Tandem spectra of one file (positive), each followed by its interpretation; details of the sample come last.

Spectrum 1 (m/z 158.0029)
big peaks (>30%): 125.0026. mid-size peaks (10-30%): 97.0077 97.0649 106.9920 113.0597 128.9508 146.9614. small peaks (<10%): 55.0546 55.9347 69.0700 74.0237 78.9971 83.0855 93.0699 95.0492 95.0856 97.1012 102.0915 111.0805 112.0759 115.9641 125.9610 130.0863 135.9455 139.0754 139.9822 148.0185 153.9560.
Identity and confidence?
No annotation. It comes off at 0.8 min.

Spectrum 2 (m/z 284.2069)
big peaks (>30%): 57.0702 [C4H9+] 71.0856 [C5H11+] 83.0856 [C6H11+] 89.0597 [C4H9O2+] 95.0855 [C7H11+] 133.0860 [C6H13O3+] 239.1490 [C10H23O6+]. mid-size peaks (10-30%): 55.0546 [C4H7+] 67.0543 [C5H7+] 69.0700 [C5H9+] 81.0700 [C6H9+] 85.1012 [C6H13+] 93.0699 [C7H9+] 97.0648 [C6H9O+] 97.1012 [C7H13+] 107.0856 [C8H11+] 109.1012 [C8H13+] 111.0806 [C7H11O+] 121.1012 [C9H13+] 125.0964 [C8H13O+] 135.1168 [C10H15+] 139.1120 [C9H15O+] 149.1326 [C11H17+] 177.1119 247.2418 261.0418 261.0904. small peaks (<10%): 123.1165 [C9H15+].
Which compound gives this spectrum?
Likely formula C12H26O6 ([M+NH4]+, ion C12H30NO6+). Confidence 0.86. It comes off at 0.8 min.
Chance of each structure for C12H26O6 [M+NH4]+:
- 3,6,9,12,15-Pentaoxaheptadecan-1-ol, CCOCCOCCOCCOCCOCCO 0.11
- something else 0.89

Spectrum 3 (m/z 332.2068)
big peaks (>30%): 149.0598 [C9H9O2+]. mid-size peaks (10-30%): 109.1015 [C8H13+] 113.0599 [C6H9O2+] 135.0031 308.8993. small peaks (<10%): 57.0702 67.0545 71.0858 81.0699 [C6H9+] 95.0858 98.9842 105.0336 [C7H5O+] 150.0629 191.1794 [C14H23+] 280.8843 314.0833.
What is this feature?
Best ion formula, uncertain: C16H30NO6+. A better scan would help confirm this. Confidence 0.79. It comes off at 0.8 min.

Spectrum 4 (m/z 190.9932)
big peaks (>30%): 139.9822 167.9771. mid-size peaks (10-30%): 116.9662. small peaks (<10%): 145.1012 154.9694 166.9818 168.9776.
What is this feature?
Reads as inorganic or metal-containing ion. Confidence 0.80. It comes off at 0.8 min.

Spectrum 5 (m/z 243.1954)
big peaks (>30%): 69.0699 [C5H9+] 81.0700 [C6H9+] 83.0855 [C6H11+] 85.0648 [C5H9O+] 95.0856 [C7H11+] 97.1013 [C7H13+] 105.0336 109.1012 [C8H13+] 113.0598 [C6H9O2+] 123.0804 [C8H11O+] 123.1165 [C9H15+] 139.9820 151.0733 163.0727 195.0987 196.9322 207.1014 207.1382 219.9485 220.9919. mid-size peaks (10-30%): 57.0702 [C4H9+] 105.0701 [C8H9+] 137.0963 161.1329 [C12H17+] 165.0905 181.0497 183.1016 189.1640 [C14H21+].
Best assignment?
Likely formula C14H26O3 ([M+H]+, ion C14H27O3+). Confidence 0.84. It comes off at 0.9 min.

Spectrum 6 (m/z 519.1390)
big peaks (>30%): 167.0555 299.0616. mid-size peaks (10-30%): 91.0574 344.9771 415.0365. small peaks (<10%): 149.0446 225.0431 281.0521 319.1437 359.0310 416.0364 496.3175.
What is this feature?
Reads as siloxane background ion. Confidence 0.95. It comes off at 0.9 min.

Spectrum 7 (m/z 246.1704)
big peaks (>30%): 57.0702 [C4H9+] 69.0701 [C5H9+] 81.0701 [C6H9+] 83.0856 [C6H11+] 93.0699 [C7H9+] 95.0855 [C7H11+] 109.1013 [C8H13+] 121.1013 [C9H13+] 135.1170 [C10H15+] 146.1178 147.1171 [C11H15+] 151.0737 163.0738 165.0889 187.1120 191.1068 195.0989 204.9283 222.9335. mid-size peaks (10-30%): 67.0544 [C5H7+] 91.0543 [C7H7+] 97.1012 [C7H13+] 119.0855 [C9H11+] 124.0870 133.1011 [C10H13+] 145.1014 [C11H13+] 175.1479 183.1015 [C10H15O3+].
Identity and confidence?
Best ion formula, uncertain: C12H24NO4+. Confidence 0.84. It comes off at 0.9 min.

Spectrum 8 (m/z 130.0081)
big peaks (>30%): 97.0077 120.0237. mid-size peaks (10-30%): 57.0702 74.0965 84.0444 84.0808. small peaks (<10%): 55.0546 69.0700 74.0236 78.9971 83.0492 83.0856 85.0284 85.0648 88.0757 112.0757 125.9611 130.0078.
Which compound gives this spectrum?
Unassigned. It comes off at 0.9 min.

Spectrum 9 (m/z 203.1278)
big peaks (>30%): 97.1012 [C7H13+] 125.0961 [C8H13O+] 161.0961 203.1275 [precursor]. mid-size peaks (10-30%): 55.0545 [C4H7+] 60.0446 69.0699 [C5H9+] 81.0700 [C6H9+] 83.0855 [C6H11+] 84.9597 93.0698 [C7H9+] 102.0914 107.0856 [C8H11+] 123.0805 [C8H11O+] 135.0805 [C9H11O+] 139.9823 153.0908 [C9H13O2+] 157.1217 [C9H17O2+] 162.0072 187.0961 [C9H15O4+]. small peaks (<10%): 62.0604 67.0543 [C5H7+] 95.0854 [C7H11+] 157.1008 175.0752 175.1116 184.1330 185.0963.
Which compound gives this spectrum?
Tentatively COC(=O)CCCCCCCC(=O)O or a related isomer (C10H18O4, [M+H]+). Confidence 0.51. It comes off at 0.9 min.
Chance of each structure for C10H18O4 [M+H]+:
- COC(=O)CCCCCCCC(=O)O 0.36
- Sebacic acid, O=C(O)CCCCCCCCC(=O)O 0.09
- something else 0.55

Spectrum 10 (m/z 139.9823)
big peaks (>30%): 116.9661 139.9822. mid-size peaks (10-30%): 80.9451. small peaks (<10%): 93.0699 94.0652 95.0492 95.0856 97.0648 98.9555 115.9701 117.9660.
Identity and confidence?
No annotation. It comes off at 1.0 min.

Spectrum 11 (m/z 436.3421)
big peaks (>30%): 149.0234 [C8H5O3+]. mid-size peaks (10-30%): 71.0856 [C5H11+] 167.0338 [C8H7O4+]. small peaks (<10%): 57.0703 [C4H9+] 113.1326 [C8H17+].
Which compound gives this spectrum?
Likely formula C26H42O4 ([M+NH4]+, ion C26H46NO4+). Confidence 0.93. It comes off at 1.1 min.
Chance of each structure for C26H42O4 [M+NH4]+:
- Dinonyl phthalate, CCCCCCCCCOC(=O)c1ccccc1C(=O)OCCCCCCCCC 0.11
- Octyl decyl phthalate, CCCCCCCCCCOC(=O)c1ccccc1C(=O)OCCCCCCCC 0.05
- 1-O-heptyl 2-O-undecyl benzene-1,2-dicarboxylate, CCCCCCCCCCCOC(=O)c1ccccc1C(=O)OCCCCCCC 0.04
- bis(2-ethylheptyl) benzene-1,2-dicarboxylate, CCCCCC(CC)COC(=O)c1ccccc1C(=O)OCC(CC)CCCCC 0.03
- something else 0.77

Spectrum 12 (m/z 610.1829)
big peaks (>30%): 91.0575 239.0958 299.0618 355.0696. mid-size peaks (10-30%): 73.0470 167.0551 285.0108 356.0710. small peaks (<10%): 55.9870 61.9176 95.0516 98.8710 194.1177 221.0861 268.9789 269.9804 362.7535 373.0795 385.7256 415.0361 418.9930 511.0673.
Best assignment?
Reads as siloxane background ion. Confidence 0.95. It comes off at 1.1 min.

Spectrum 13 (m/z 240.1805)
big peaks (>30%): 57.0702 [C4H9+] 81.0700 [C6H9+] 89.0597 [C4H9O2+] 95.0856 [C7H11+] 133.0860 195.1229 [C8H19O5+]. mid-size peaks (10-30%): 67.0545 [C5H7+] 69.0701 [C5H9+] 71.0857 [C5H11+] 83.0856 [C6H11+] 85.1012 [C6H13+] 93.0701 [C7H9+] 97.1012 [C7H13+] 99.0442 [C5H7O2+] 105.0338 107.0858 [C8H11+] 109.1014 [C8H13+] 121.1011 [C9H13+] 135.1168 163.0754 181.1220 217.9600. small peaks (<10%): 71.0494 [C4H7O+] 97.0649 [C6H9O+] 123.0801 [C8H11O+] 123.1168 [C9H15+] 181.0860 223.1696.
Which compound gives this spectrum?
Likely formula C10H22O5 ([M+NH4]+, ion C10H26NO5+). A better scan would help confirm this. Confidence 0.72. It comes off at 1.1 min.
Chance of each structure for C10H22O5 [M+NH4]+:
- 3,6,9,12-Tetraoxatetradecan-1-ol, CCOCCOCCOCCOCCO 0.14
- something else 0.86

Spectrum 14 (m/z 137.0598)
big peaks (>30%): 81.0699 [C6H9+] 91.0542 [C7H7+] 109.0648 [C7H9O+] 114.9709 137.0599 [precursor]. mid-size peaks (10-30%): 67.0543 [C5H7+] 79.0543 [C6H7+] 93.0700 [C7H9+] 95.0856 110.0603. small peaks (<10%): 55.0182 [C3H3O+] 78.9497 81.0338 [C5H5O+] 82.0651 92.0577 94.0287 94.0652 95.0128 [C5H3O2+] 95.0493 [C6H7O+] 96.0444 109.0285 [C6H5O2+] 109.1013 110.0685 119.0493 [C8H7O+] 119.0856 120.0445 121.0285 [C7H5O2+] 122.0361.
Which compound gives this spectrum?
Composition C8H9O2+; not identified further. Confidence 0.99. It comes off at 1.2 min.

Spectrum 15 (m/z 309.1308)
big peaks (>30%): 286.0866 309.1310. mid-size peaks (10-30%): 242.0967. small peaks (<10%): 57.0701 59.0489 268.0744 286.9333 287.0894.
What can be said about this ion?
Best ion formula, uncertain: C14H22NaO6+. A better scan would help confirm this. It comes off at 1.2 min.

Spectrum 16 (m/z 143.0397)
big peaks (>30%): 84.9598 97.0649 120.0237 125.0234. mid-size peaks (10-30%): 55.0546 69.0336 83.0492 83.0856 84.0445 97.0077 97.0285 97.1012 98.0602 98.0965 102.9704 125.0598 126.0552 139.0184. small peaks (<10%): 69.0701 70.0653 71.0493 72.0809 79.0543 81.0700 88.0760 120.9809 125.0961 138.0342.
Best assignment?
By mass alone: 98.0602 C5H8NO+, 97.0649 C6H9O+, 84.0445 C4H6NO+, 83.0492 C5H7O+, 81.0700 C6H9+, 79.0543 C6H7+, 71.0493 C4H7O+, 70.0653 C4H8N+, 69.0701 C5H9+, 69.0336 C4H5O+. Possible markers: 84.0445 (glutamate or glutamine fragment). It comes off at 1.2 min.

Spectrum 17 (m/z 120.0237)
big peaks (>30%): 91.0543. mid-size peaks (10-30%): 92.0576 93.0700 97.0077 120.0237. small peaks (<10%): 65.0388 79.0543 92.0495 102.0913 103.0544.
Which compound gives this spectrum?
Unassigned. It comes off at 1.2 min.

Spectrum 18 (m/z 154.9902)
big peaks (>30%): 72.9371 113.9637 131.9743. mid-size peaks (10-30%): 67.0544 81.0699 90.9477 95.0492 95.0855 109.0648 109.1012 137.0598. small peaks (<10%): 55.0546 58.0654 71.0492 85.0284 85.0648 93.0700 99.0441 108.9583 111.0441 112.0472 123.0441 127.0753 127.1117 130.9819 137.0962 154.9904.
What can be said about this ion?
Probably not a sample metabolite as such: iron adduct ion, FeC4H7N2O+. Confidence 0.95. It comes off at 1.2 min.

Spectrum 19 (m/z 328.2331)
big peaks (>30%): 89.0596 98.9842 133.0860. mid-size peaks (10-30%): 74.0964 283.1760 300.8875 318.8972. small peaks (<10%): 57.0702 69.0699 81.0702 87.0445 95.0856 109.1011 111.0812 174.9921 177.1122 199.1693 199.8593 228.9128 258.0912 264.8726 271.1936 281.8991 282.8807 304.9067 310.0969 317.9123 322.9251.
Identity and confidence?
Best ion formula, uncertain: C14H34NO7+. Some main peaks are unassigned, so the spectrum may be mixed. It comes off at 1.2 min.

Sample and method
Mass spectrometer: Q Exactive
Run details: run type: standard; material: altertoxin II; extract: ethyl acetate; method: C18 reverse phase, positive ESI, Q Exactive
Data set: Chemical and Genetic Fungal Diversity
MassIVE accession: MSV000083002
